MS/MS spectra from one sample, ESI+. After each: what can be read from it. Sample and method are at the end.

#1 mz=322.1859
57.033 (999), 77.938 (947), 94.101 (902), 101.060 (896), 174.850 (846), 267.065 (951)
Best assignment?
Tentative composition C14H28NO7+. A better scan would help confirm this. Much of the strong signal is not assigned to this ion. Observed at 10 s. CE 30.

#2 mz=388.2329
74.926 (180), 88.112 (999, C5H14N+), 258.012 (216), 383.284 (169)
Which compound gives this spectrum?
Tentative composition C19H34NO7+. A better scan would help confirm this. Estimated probability 0.83. The spectrum may be mixed. Observed at 11 s. CE 30.

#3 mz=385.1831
59.060 (674), 88.112 (889), 97.065 (870, C6H9O+), 123.041 (999, C5H8NaO2+), 137.057 (937, C6H10NaO2+), 160.811 (534)
What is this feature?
Ion C17H30NaO8+, likely [M+Na]+ of C17H30O8; structure open. This ion alone may not settle the call. Estimated probability 0.88. Observed at 11 s. CE 30.

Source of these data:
Organism: Caenorhabditis elegans
Mass spectrometer: Thermo Orbitrap ID-X Tribrid
Genotype: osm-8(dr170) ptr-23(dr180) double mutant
Time: day 1 adult
Material: whole worms (day 1 adults)
Medium: NGM plates with OP50, 51 mM NaCl
Method: positive mode lipidomics, C18
Run details: sample source: C.Elegans tissue
Project: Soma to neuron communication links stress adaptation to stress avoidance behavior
